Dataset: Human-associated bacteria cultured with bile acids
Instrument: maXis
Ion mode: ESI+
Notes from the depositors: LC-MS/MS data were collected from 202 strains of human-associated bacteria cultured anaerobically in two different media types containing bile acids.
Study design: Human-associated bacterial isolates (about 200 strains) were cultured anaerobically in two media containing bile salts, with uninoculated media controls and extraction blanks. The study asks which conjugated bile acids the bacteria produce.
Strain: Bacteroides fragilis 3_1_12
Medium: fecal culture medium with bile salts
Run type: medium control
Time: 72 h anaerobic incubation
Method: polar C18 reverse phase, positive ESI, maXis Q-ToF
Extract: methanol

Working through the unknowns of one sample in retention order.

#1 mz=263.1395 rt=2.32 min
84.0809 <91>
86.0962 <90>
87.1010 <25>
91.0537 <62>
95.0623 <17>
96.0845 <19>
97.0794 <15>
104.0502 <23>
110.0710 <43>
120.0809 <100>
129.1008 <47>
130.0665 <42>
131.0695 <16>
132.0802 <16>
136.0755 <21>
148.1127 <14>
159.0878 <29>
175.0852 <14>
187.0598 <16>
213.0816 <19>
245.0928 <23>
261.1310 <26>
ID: Likely formula C14H18N2O3 ([M+H]+, ion C14H19N2O3+).

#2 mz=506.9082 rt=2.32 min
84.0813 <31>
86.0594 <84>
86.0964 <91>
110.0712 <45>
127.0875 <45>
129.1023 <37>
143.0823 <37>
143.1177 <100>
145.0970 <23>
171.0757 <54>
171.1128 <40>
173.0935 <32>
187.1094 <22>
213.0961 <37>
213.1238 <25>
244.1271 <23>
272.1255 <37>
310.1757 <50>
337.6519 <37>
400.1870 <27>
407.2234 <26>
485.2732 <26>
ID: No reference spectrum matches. No confident formula. Fragments with one fitting formula: 171.0757 C7H11N2O3+, 145.0970 C6H13N2O2+, 127.0875 C6H11N2O+, 86.0964 C5H12N+, 86.0594 C4H8NO+, 84.0813 C5H10N+. Often a marker: 86.0964 (leucine or isoleucine immonium), 84.0813 (lysine or pipecolate immonium); isomers are possible.

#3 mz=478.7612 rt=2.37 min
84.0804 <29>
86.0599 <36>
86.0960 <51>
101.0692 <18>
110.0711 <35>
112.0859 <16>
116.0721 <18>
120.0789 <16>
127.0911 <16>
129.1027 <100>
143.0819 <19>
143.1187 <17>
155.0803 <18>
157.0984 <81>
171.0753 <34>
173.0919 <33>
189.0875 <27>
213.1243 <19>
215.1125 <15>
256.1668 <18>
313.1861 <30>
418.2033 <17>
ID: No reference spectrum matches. No confident formula. Fragments with one fitting formula: 173.0919 C7H13N2O3+, 143.1187 C7H15N2O+, 129.1027 C6H13N2O+, 110.0711 C5H8N3+, 86.0960 C5H12N+, 86.0599 C4H8NO+, 84.0804 C5H10N+. Often a marker: 110.0711 (histidine immonium), 86.0960 (leucine or isoleucine immonium), 84.0804 (lysine or pipecolate immonium); isomers are possible.

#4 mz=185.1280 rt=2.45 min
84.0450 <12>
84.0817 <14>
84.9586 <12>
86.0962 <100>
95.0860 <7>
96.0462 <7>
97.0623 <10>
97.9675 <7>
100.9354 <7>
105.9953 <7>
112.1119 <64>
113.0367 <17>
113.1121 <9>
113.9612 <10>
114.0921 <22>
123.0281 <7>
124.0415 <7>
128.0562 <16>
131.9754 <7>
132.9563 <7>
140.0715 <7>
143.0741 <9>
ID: Best ion formula, uncertain: C9H17N2O2+. (p = 0.84).
Candidates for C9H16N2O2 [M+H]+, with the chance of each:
3-methyl-6-(2-methylpropyl)piperazine-2,5-dione, CC(C)CC1NC(=O)C(C)NC1=O (15%)
3-[(2S)-Butan-2-yl]-6-methylpiperazine-2,5-dione, CCC(C)C1NC(=O)C(C)NC1=O (4%)
3-butyl-6-methylpiperazine-2,5-dione, CCCCC1NC(=O)C(C)NC1=O (3%)
none of these (78%)
Annotated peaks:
m/z 140.0715 C7H10NO2+ (loss of C2H7N)
m/z 114.0921 C6H12NO+ (loss of C3H5NO)
m/z 112.1119 C7H14N+ (loss of C2H3NO2)
m/z 95.0860 C7H11+ (loss of C2H6N2O2)
m/z 86.0962 C5H12N+ (loss of C4H5NO2)
m/z 84.0817 C5H10N+
m/z 84.0450 C4H6NO+

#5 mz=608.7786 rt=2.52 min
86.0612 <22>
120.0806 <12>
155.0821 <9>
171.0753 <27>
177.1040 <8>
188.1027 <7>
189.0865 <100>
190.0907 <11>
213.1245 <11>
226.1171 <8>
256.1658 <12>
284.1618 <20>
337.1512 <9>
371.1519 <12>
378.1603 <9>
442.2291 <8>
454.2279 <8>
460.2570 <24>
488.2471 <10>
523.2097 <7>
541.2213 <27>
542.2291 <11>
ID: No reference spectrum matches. No confident formula. Fragments with one fitting formula: 120.0806 C8H10N+.

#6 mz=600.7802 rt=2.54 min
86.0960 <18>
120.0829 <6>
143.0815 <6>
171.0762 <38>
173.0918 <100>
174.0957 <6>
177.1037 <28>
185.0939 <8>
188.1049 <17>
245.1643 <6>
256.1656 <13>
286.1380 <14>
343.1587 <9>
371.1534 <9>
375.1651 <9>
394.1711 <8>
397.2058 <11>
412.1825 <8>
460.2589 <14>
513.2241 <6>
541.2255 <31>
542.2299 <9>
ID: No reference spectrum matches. No confident formula. Fragments with one fitting formula: 173.0918 C7H13N2O3+, 171.0762 C7H11N2O3+, 143.0815 C6H11N2O2+, 86.0960 C5H12N+. Often a marker: 86.0960 (leucine or isoleucine immonium); isomers are possible.

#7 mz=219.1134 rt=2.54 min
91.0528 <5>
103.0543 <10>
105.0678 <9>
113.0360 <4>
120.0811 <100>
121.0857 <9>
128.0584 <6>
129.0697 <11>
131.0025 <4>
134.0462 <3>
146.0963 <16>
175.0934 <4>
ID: Likely formula C12H14N2O2 ([M+H]+, ion C12H15N2O2+). Likely class: Carboxylic acids and derivatives. A better scan would help confirm this. (p = 0.92).
Candidates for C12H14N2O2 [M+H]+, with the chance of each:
Cyclo(L-Phe-Ala), CC1NC(=O)C(Cc2ccccc2)NC1=O (47%)
none of these (53%)
Annotated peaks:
m/z 146.0963 C10H12N+ (loss of C2H3NO2)
m/z 129.0697 C10H9+ (loss of C2H6N2O2)
m/z 120.0811 C8H10N+ (loss of C4H5NO2)
m/z 103.0543 C8H7+

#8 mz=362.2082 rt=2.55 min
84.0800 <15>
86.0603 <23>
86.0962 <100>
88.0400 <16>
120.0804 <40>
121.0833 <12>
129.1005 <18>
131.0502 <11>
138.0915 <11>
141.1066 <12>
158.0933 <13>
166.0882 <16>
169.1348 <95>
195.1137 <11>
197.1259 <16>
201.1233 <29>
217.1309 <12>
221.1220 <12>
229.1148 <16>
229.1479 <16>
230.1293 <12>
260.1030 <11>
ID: Best ion formula, uncertain: C19H28N3O4+. (p = 0.68).
Annotated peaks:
m/z 260.1030 C13H14N3O3+
m/z 230.1293 C13H16N3O+
m/z 201.1233 C9H17N2O3+
m/z 195.1137 C10H15N2O2+
m/z 158.0933 C6H12N3O2+
m/z 138.0915 C8H12NO+
m/z 120.0804 C8H10N+
m/z 88.0400 C3H6NO2+
m/z 86.0962 C5H12N+
m/z 86.0603 C4H8NO+
m/z 84.0800 C5H10N+

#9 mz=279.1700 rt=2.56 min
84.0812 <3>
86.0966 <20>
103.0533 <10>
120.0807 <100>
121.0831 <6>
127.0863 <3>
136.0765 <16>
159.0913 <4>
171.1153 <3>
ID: Likely H-Ile-Phe, CCC(C)C(N)C(=O)NC(Cc1ccccc1)C(=O)O or a close isomer (C15H22N2O3, [M+H]+). Likely class: Carboxylic acids and derivatives. (p = 0.79).
Candidates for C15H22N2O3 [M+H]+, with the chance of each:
H-Leu-Phe-OH, CC(C)CC(N)C(=O)NC(Cc1ccccc1)C(=O)O (30%)
H-Ile-Phe, CCC(C)C(N)C(=O)NC(Cc1ccccc1)C(=O)O (12%)
none of these (58%)
Annotated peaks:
m/z 136.0765 C8H10NO+
m/z 120.0807 C8H10N+
m/z 103.0533 C8H7+
m/z 86.0966 C5H12N+

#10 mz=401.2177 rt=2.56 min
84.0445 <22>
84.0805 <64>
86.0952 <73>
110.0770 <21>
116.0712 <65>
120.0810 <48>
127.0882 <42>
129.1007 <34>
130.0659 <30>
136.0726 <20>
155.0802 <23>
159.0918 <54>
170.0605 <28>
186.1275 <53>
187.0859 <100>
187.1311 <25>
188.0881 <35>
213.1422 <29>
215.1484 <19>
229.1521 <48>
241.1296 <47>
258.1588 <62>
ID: [M+H]+ of C21H28N4O4; a weak lead is CC(C)C(NC(=O)C(N)Cc1c[nH]c2ccccc12)C(=O)N1CCCC1C(=O)O or something close to it. Likely class: Carboxylic acids and derivatives. A better scan would help confirm this. (p = 0.51).
Candidates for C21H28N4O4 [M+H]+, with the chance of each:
CC(C)C(NC(=O)C(N)Cc1c[nH]c2ccccc12)C(=O)N1CCCC1C(=O)O (35%)
none of these (65%)
Annotated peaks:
m/z 258.1588 C15H20N3O+
m/z 241.1296 C10H17N4O3+
m/z 187.0859 C11H11N2O+
m/z 186.1275 C13H16N+
m/z 170.0605 C11H8NO+
m/z 159.0918 C10H11N2+
m/z 130.0659 C9H8N+
m/z 120.0810 C8H10N+
m/z 116.0712 C5H10NO2+
m/z 84.0805 C5H10N+
m/z 84.0445 C4H6NO+

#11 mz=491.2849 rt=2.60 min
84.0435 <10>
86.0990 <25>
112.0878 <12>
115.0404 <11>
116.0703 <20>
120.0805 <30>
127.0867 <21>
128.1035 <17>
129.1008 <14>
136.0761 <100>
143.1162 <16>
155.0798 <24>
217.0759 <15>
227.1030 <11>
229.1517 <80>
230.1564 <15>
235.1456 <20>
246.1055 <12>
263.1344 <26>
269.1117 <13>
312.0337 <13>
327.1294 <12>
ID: Likely formula C25H38N4O6 ([M+H]+, ion C25H39N4O6+). A better scan would help confirm this. (p = 0.71).
Candidates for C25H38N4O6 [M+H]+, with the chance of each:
tyrosyl-l-valyl-l-prolyl-l-leucine, CC(C)CC(NC(=O)C1CCCN1C(=O)C(NC(=O)C(N)Cc1ccc(O)cc1)C(C)C)C(=O)O (18%)
CCC(C)C(NC(=O)C1CCCN1C(=O)C(NC(=O)C(N)Cc1ccc(O)cc1)C(C)C)C(=O)O (in silico) (3%)
none of these (79%)
Annotated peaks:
m/z 327.1294 C13H19N4O6+
m/z 269.1117 C12H17N2O5+
m/z 263.1344 C9H19N4O5+
m/z 227.1030 C10H15N2O4+
m/z 217.0759 C15H9N2+
m/z 136.0761 C8H10NO+
m/z 127.0867 C6H11N2O+
m/z 120.0805 C8H10N+
m/z 116.0703 C5H10NO2+
m/z 84.0435 C4H6NO+

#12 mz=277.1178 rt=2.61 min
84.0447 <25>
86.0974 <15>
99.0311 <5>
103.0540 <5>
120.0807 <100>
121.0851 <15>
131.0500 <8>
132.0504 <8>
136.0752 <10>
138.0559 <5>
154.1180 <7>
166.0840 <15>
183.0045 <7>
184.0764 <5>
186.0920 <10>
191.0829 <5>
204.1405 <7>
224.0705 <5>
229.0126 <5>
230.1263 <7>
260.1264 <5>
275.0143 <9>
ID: Best ion formula, uncertain: C14H17N2O4+. (p = 0.84).
Candidates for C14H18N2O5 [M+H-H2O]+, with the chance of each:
Glutamylphenylalanine, NC(CCC(=O)NC(Cc1ccccc1)C(=O)O)C(=O)O (30%)
none of these (70%)
Annotated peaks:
m/z 224.0705 C14H10NO2+ (loss of 2 H2O + NH3)
m/z 186.0920 C12H12NO+ (loss of C2H5NO3)
m/z 184.0764 C12H10NO+ (loss of C2H7NO3)
m/z 138.0559 C7H8NO2+
m/z 136.0752 C8H10NO+
m/z 131.0500 C9H7O+
m/z 120.0807 C8H10N+
m/z 103.0540 C8H7+
m/z 84.0447 C4H6NO+

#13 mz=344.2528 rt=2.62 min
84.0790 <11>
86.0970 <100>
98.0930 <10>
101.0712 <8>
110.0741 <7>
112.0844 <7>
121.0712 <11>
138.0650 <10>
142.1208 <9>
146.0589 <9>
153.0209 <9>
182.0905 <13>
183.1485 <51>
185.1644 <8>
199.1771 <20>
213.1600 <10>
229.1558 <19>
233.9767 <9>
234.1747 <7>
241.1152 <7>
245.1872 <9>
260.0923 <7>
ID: Best ion formula, uncertain: C17H34N3O4+. A better scan would help confirm this. (p = 0.86).
Annotated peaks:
m/z 245.1872 C12H25N2O3+ (loss of C5H9NO)
m/z 229.1558 C11H21N2O3+
m/z 213.1600 C11H21N2O2+
m/z 185.1644 C10H21N2O+
m/z 183.1485 C10H19N2O+
m/z 101.0712 C4H9N2O+
m/z 86.0970 C5H12N+

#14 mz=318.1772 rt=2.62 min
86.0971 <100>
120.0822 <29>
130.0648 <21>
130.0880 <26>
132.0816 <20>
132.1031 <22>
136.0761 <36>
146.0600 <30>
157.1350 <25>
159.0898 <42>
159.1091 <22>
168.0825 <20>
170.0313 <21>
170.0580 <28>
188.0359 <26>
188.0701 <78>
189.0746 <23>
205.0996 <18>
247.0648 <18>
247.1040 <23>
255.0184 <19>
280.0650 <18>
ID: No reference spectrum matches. No confident formula. Fragments with one fitting formula: 136.0761 C8H10NO+, 86.0971 C5H12N+. Often a marker: 136.0761 (tyrosine immonium), 86.0971 (leucine or isoleucine immonium); isomers are possible.

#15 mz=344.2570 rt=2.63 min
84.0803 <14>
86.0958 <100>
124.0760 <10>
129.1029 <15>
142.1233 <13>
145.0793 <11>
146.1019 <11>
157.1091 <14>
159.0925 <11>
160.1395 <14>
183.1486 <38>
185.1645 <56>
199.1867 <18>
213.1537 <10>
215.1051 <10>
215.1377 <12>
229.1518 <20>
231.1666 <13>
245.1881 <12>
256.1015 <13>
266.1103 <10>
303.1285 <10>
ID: Best ion formula, uncertain: C22H34NO2+. A better scan would help confirm this. Much of the strong signal is not assigned to this ion.

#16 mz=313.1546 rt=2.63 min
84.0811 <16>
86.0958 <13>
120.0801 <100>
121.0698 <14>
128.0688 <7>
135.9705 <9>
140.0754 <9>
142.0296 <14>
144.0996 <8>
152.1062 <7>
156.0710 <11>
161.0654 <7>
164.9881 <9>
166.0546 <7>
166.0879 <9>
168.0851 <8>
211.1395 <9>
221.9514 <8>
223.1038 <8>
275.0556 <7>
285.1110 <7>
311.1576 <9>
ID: [M+H]+ of C18H20N2O3; a weak lead is Phe-Phe, NC(Cc1ccccc1)C(=O)NC(Cc1ccccc1)C(=O)O or something close to it. (p = 0.56).
Candidates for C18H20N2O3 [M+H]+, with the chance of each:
Phe-Phe, NC(Cc1ccccc1)C(=O)NC(Cc1ccccc1)C(=O)O (36%)
none of these (64%)
Annotated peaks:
m/z 152.1062 C9H14NO+
m/z 120.0801 C8H10N+
m/z 86.0958 C5H12N+
m/z 84.0811 C5H10N+

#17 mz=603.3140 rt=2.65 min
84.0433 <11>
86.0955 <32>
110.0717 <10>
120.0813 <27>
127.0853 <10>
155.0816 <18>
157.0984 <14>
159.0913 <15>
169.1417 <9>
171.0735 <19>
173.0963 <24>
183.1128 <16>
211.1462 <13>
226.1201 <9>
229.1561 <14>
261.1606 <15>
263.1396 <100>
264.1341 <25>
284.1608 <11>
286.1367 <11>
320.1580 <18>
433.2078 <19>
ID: Likely formula C29H42N6O8 ([M+H]+, ion C29H43N6O8+). Likely class: Carboxylic acids and derivatives. A better scan would help confirm this. (p = 0.92).
Annotated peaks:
m/z 433.2078 C21H29N4O6+
m/z 286.1367 C7H20N5O7+
m/z 284.1608 C13H22N3O4+
m/z 264.1341 C13H18N3O3+
m/z 263.1396 C14H19N2O3+
m/z 261.1606 C15H21N2O2+
m/z 229.1561 C14H19N3+•
m/z 183.1128 C9H15N2O2+
m/z 173.0963 C12H13O+
m/z 159.0913 C10H11N2+
m/z 155.0816 C7H11N2O2+
m/z 120.0813 C8H10N+
m/z 110.0717 C5H8N3+
m/z 86.0955 C5H12N+

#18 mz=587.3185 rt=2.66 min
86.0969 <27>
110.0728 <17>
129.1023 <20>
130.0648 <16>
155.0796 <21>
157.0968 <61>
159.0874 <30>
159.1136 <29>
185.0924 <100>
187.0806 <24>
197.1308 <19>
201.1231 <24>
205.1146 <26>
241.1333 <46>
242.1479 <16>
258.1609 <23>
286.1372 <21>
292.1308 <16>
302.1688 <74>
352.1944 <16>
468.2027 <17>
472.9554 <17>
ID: Likely formula C29H42N6O7 ([M+H]+, ion C29H43N6O7+). Likely class: Polypeptides. A better scan would help confirm this. (p = 0.85).
Annotated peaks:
m/z 468.2027 C26H30NO7+
m/z 286.1372 C7H20N5O7+
m/z 258.1609 C15H20N3O+
m/z 242.1479 C9H18N6O2+•
m/z 241.1333 C15H17N2O+
m/z 201.1231 C9H17N2O3+
m/z 185.0924 C8H13N2O3+
m/z 159.1136 C7H15N2O2+
m/z 159.0874 C5H11N4O2+
m/z 157.0968 C7H13N2O2+
m/z 155.0796 C5H9N5O+•
m/z 130.0648 C9H8N+
m/z 129.1023 C6H13N2O+
m/z 86.0969 C5H12N+

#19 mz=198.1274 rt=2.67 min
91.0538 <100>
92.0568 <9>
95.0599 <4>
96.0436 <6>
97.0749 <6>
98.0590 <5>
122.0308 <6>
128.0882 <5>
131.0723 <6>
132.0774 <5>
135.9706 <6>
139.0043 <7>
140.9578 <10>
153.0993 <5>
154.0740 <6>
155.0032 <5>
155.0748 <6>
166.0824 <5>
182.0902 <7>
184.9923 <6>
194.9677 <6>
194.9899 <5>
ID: Best ion formula, uncertain: C14H16N+. (p = 0.88).
Annotated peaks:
m/z 91.0538 C7H7+

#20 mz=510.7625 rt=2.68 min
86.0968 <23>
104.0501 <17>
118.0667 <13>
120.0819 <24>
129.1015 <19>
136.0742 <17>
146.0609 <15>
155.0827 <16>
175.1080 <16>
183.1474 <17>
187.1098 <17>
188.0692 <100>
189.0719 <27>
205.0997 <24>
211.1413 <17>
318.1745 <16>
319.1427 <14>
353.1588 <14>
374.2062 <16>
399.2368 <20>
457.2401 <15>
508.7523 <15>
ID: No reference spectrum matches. No confident formula. Fragments with one fitting formula: 104.0501 C7H6N+, 86.0968 C5H12N+. Often a marker: 86.0968 (leucine or isoleucine immonium); isomers are possible.

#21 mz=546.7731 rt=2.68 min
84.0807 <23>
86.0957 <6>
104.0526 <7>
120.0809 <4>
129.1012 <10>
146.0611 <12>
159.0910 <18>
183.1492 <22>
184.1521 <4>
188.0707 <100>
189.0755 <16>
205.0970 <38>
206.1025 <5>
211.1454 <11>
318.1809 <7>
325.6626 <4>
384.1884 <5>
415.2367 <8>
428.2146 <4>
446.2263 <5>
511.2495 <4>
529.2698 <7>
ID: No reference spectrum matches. No confident formula. Fragments with one fitting formula: 159.0910 C10H11N2+, 86.0957 C5H12N+, 84.0807 C5H10N+. Often a marker: 159.0910 (tryptophan immonium), 84.0807 (lysine or pipecolate immonium); isomers are possible.

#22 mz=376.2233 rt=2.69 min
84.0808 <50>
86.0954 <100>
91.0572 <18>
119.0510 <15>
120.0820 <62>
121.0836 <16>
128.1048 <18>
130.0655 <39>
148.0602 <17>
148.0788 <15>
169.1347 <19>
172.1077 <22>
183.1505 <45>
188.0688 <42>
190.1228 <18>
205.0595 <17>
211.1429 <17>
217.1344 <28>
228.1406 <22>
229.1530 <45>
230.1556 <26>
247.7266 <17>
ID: Likely formula C20H29N3O4 ([M+H]+, ion C20H30N3O4+).
